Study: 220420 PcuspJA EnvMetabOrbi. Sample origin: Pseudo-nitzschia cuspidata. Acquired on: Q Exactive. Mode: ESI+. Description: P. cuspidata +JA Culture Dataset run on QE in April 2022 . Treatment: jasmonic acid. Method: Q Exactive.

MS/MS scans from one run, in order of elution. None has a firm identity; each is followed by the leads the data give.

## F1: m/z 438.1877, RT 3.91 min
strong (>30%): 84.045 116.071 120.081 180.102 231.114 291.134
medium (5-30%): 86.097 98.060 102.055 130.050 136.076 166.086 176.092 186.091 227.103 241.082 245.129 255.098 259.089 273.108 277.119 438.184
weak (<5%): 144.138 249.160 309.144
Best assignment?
Likely formula C20H27N3O8 ([M+H]+, ion C20H28N3O8+). Confidence 0.81.
Peak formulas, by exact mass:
  84.045 = C4H6NO+
  86.097 = C5H12N+
  98.060 = C5H8NO+
  102.055 = C4H8NO2+
  116.071 = C5H10NO2+
  120.081 = C8H10N+
  130.050 = C5H8NO3+
  136.076 = C8H10NO+
  144.138 = C8H18NO+
  166.086 = C9H12NO2+
  176.092 = C7H14NO4+
  180.102 = C10H14NO2+
  186.091 = C12H12NO+
  227.103 = C10H15N2O4+
  231.114 = C13H15N2O2+
  241.082 = C10H13N2O5+
  245.129 = C14H17N2O2+
  249.160 = C14H21N2O2+
  255.098 = C11H15N2O5+
  273.108 = C11H17N2O6+
  277.119 = C14H17N2O4+
  291.134 = C15H19N2O4+
  438.184 = precursor

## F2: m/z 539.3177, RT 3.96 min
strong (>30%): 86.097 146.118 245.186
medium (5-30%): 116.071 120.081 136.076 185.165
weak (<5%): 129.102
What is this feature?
Low-mass fragments fit 146.118 C7H16NO2+, 136.076 C8H10NO+, 120.081 C8H10N+, 116.071 C5H10NO2+, 86.097 C5H12N+.

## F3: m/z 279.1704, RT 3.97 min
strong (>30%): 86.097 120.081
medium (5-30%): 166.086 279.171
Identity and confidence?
Tentatively H-Leu-Phe-OH, CC(C)CC(N)C(=O)NC(Cc1ccccc1)C(=O)O or a related isomer (C15H22N2O3, [M+H]+). Likely class: Carboxylic acids and derivatives. Confidence 0.53.
Peak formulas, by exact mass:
  86.097 = C5H12N+
  120.081 = C8H10N+
  166.086 = C9H12NO2+
  279.171 = precursor
Possible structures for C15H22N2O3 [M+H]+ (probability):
  0.53 H-Leu-Phe-OH, CC(C)CC(N)C(=O)NC(Cc1ccccc1)C(=O)O
  0.06 H-Ile-Phe, CCC(C)C(N)C(=O)NC(Cc1ccccc1)C(=O)O
  0.41 not listed

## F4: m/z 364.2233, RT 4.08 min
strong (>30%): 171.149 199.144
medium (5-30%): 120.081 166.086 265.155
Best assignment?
Likely Val-Val-Phe, CC(C)C(N)C(=O)NC(C(=O)NC(Cc1ccccc1)C(=O)O)C(C)C or a close isomer (C19H29N3O4, [M+H]+). Likely class: Polypeptides. Confidence 0.73.
Peak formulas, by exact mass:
  120.081 = C8H10N+
  166.086 = C9H12NO2+
  171.149 = C9H19N2O+
  199.144 = C10H19N2O2+
  265.155 = C14H21N2O3+ (loss of C5H9NO)
Possible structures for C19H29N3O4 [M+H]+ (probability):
  0.73 Val-Val-Phe, CC(C)C(N)C(=O)NC(C(=O)NC(Cc1ccccc1)C(=O)O)C(C)C
  0.27 not listed

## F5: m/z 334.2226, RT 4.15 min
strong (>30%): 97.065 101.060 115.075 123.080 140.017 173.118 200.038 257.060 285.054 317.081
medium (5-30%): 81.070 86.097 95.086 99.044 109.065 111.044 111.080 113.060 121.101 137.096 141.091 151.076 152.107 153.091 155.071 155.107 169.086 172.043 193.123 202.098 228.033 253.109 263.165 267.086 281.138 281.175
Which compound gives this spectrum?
Best ion formula, uncertain: C16H32NO6+. Confidence 0.56.
Peak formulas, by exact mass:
  81.070 = C6H9+
  86.097 = C5H12N+
  95.086 = C7H11+
  97.065 = C6H9O+
  99.044 = C5H7O2+
  101.060 = C5H9O2+
  109.065 = C7H9O+
  111.044 = C6H7O2+
  111.080 = C7H11O+
  113.060 = C6H9O2+
  115.075 = C6H11O2+
  141.091 = C8H13O2+
  151.076 = C9H11O2+
  152.107 = C9H14NO+
  153.091 = C9H13O2+
  155.071 = C8H11O3+
  155.107 = C9H15O2+
  169.086 = C9H13O3+
  173.118 = C9H17O3+
  263.165 = C16H23O3+ (loss of H9NO3)
  281.175 = C16H25O4+ (loss of 2 H2O + NH3)

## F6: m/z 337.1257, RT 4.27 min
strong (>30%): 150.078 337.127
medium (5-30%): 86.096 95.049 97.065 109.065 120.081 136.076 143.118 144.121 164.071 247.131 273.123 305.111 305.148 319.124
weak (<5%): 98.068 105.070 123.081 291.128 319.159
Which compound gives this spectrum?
Low-mass fragments fit 150.078 C6H8N5+, 143.118 C7H15N2O+, 136.076 C8H10NO+, 120.081 C8H10N+, 109.065 C7H9O+, 97.065 C6H9O+, 95.049 C6H7O+, 86.096 C5H12N+. Candidate ion formulas, none certain: C13H17N6O5+ 0.33.

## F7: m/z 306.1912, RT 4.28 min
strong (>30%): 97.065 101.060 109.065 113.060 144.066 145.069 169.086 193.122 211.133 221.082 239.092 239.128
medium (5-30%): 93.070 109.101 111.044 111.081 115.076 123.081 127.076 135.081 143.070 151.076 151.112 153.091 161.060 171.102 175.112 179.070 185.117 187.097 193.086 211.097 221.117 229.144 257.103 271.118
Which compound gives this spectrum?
Best ion formula, uncertain: C14H28NO6+. This scan alone may not settle the call. Confidence 0.79.
Peak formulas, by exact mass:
  93.070 = C7H9+
  97.065 = C6H9O+
  101.060 = C5H9O2+
  109.065 = C7H9O+
  109.101 = C8H13+
  111.044 = C6H7O2+
  111.081 = C7H11O+
  113.060 = C6H9O2+
  115.076 = C6H11O2+
  127.076 = C7H11O2+
  135.081 = C9H11O+
  143.070 = C7H11O3+
  144.066 = C6H10NO3+
  151.076 = C9H11O2+
  151.112 = C10H15O+
  153.091 = C9H13O2+
  161.060 = C10H9O2+
  171.102 = C9H15O3+
  175.112 = C12H15O+
  185.117 = C10H17O3+
  187.097 = C9H15O4+
  193.086 = C11H13O3+
  193.122 = C12H17O2+
  211.097 = C11H15O4+ (loss of C3H13NO2)
  211.133 = C12H19O3+ (loss of C2H9NO3)
  221.117 = C13H17O3+ (loss of CH11NO3)
  229.144 = C12H21O4+ (loss of C2H7NO2)
  239.128 = C13H19O4+ (loss of CH9NO2)

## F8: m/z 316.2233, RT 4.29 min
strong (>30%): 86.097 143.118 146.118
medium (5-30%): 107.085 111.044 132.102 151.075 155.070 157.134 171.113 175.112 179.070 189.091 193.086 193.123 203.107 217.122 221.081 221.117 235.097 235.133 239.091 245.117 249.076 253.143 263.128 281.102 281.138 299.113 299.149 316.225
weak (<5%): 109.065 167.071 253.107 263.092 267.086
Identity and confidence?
Likely formula C15H29N3O4 ([M+H]+, ion C15H30N3O4+). Confidence 0.90.
Peak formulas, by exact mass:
  86.097 = C5H12N+
  107.085 = C8H11+
  109.065 = C7H9O+
  111.044 = C6H7O2+
  132.102 = C6H14NO2+
  143.118 = C7H15N2O+
  146.118 = C7H16NO2+
  151.075 = C9H11O2+
  155.070 = C8H11O3+
  157.134 = C8H17N2O+
  167.071 = C9H11O3+
  171.113 = C8H15N2O2+
  175.112 = C12H15O+
  193.123 = C12H17O2+
  316.225 = precursor

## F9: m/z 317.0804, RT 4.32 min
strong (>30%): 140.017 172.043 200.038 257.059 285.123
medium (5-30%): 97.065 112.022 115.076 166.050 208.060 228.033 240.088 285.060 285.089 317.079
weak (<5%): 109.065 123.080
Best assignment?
Likely formula C12H16N2O6S ([M+H]+, ion C12H17N2O6S+). Confidence 0.88.
Peak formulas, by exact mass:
  97.065 = C6H9O+
  109.065 = C7H9O+
  112.022 = C5H6NS+
  115.076 = C6H11O2+
  140.017 = C6H6NOS+
  166.050 = C8H8NO3+
  172.043 = C7H10NO2S+
  200.038 = C8H10NO3S+
  208.060 = C10H10NO4+
  228.033 = C9H10NO4S+ (loss of C3H7NO2)
  240.088 = C11H14NO5+ (loss of CH3NOS)
  257.059 = C10H13N2O4S+ (loss of C2H4O2)
  317.079 = precursor

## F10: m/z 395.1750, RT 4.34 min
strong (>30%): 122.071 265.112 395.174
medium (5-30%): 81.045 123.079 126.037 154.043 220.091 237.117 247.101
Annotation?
Likely formula C18H26N4O4S ([M+H]+, ion C18H27N4O4S+). Confidence 0.81.
Peak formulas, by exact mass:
  81.045 = C4H5N2+
  122.071 = C6H8N3+
  126.037 = C6H8NS+
  154.043 = C6H8N3S+
  220.091 = C11H14N3S+
  237.117 = C11H17N4S+
  247.101 = C12H15N4S+
  265.112 = C12H17N4OS+
  395.174 = precursor

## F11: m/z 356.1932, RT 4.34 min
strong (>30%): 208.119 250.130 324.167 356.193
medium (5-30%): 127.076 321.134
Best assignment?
Mass differences fit CH4O to 324.167. Low-mass fragments fit 127.076 C7H11O2+.

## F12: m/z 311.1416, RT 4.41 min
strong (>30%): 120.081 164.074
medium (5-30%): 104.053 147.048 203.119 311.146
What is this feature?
Likely COC(=O)C(CCSC)NC(=O)C(N)Cc1ccccc1 or a close isomer (C15H22N2O3S, [M+H]+). Likely class: Carboxylic acids and derivatives. Confidence 0.74.
Peak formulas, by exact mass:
  104.053 = C4H10NS+
  120.081 = C8H10N+
  147.048 = C6H11O2S+
  164.074 = C6H14NO2S+
  203.119 = C12H15N2O+
  311.146 = precursor
Possible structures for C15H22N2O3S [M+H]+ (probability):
  0.74 COC(=O)C(CCSC)NC(=O)C(N)Cc1ccccc1
  0.26 not listed

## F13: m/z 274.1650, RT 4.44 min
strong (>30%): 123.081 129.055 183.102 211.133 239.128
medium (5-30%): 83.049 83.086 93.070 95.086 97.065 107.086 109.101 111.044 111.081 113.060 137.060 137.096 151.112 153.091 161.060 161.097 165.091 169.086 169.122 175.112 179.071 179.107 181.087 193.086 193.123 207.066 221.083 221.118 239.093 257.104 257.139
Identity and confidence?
Best ion formula, uncertain: C13H24NO5+. This spectrum alone may not be enough to confirm it. Confidence 0.65.
Peak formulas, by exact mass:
  83.049 = C5H7O+
  83.086 = C6H11+
  93.070 = C7H9+
  95.086 = C7H11+
  97.065 = C6H9O+
  107.086 = C8H11+
  109.101 = C8H13+
  111.044 = C6H7O2+
  111.081 = C7H11O+
  113.060 = C6H9O2+
  129.055 = C6H9O3+
  137.060 = C8H9O2+
  151.112 = C10H15O+
  153.091 = C9H13O2+
  161.060 = C10H9O2+
  161.097 = C11H13O+
  165.091 = C10H13O2+
  169.086 = C9H13O3+
  169.122 = C10H17O2+
  175.112 = C12H15O+ (loss of CH9NO4)
  179.071 = C10H11O3+ (loss of C3H13NO2)
  179.107 = C11H15O2+ (loss of C2H9NO3)
  181.087 = C10H13O3+ (loss of C3H11NO2)
  183.102 = C10H15O3+ (loss of C3H9NO2)
  193.086 = C11H13O3+ (loss of C2H11NO2)
  193.123 = C12H17O2+ (loss of CH7NO3)
  211.133 = C12H19O3+ (loss of CH5NO2)
  221.118 = C13H17O3+ (loss of 2 H2O + NH3)
  239.128 = C13H19O4+ (loss of H2O + NH3)
  257.139 = C13H21O5+ (loss of NH3)

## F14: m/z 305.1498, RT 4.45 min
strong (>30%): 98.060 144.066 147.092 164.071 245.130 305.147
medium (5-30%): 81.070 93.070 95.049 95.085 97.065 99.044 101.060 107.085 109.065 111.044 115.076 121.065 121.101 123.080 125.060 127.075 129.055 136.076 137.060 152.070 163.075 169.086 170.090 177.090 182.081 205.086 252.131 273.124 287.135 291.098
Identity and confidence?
Mass differences fit CH4O to 273.124, C2H4O2 to 245.130. Low-mass fragments fit 169.086 C9H13O3+, 152.070 C8H10NO2+, 147.092 C9H11N2+, 144.066 C6H10NO3+, 137.060 C8H9O2+, 136.076 C8H10NO+, 129.055 C6H9O3+, 127.075 C7H11O2+, 125.060 C7H9O2+, 121.065 C8H9O+, 115.076 C6H11O2+, 111.044 C6H7O2+, 109.065 C7H9O+, 107.085 C8H11+, 101.060 C5H9O2+, 99.044 C5H7O2+, 98.060 C5H8NO+, 97.065 C6H9O+, 95.085 C7H11+, 95.049 C6H7O+, 93.070 C7H9+, 81.070 C6H9+.

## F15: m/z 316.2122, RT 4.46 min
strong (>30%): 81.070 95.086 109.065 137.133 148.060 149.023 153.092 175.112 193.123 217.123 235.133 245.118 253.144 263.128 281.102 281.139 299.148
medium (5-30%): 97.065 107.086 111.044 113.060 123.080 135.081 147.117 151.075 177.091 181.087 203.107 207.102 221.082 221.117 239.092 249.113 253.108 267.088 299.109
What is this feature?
Best ion formula, uncertain: C16H30NO5+. Confidence 0.80.
Peak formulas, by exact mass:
  81.070 = C6H9+
  95.086 = C7H11+
  97.065 = C6H9O+
  107.086 = C8H11+
  109.065 = C7H9O+
  111.044 = C6H7O2+
  113.060 = C6H9O2+
  135.081 = C9H11O+
  137.133 = C10H17+
  147.117 = C11H15+
  148.060 = C5H10NO4+
  149.023 = C8H5O3+
  151.075 = C9H11O2+
  153.092 = C9H13O2+
  203.107 = C13H15O2+
  217.123 = C14H17O2+ (loss of C2H13NO3)
  221.117 = C13H17O3+ (loss of C3H13NO2)
  235.133 = C14H19O3+ (loss of C2H11NO2)
  253.144 = C14H21O4+ (loss of C2H9NO)

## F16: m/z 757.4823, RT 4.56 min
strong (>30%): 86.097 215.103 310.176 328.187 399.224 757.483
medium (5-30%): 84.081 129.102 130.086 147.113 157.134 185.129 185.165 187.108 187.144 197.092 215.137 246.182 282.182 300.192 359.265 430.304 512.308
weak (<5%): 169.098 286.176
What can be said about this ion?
Low-mass fragments fit 157.134 C8H17N2O+, 147.113 C6H15N2O2+, 130.086 C6H12NO2+, 129.102 C6H13N2O+, 86.097 C5H12N+, 84.081 C5H10N+.
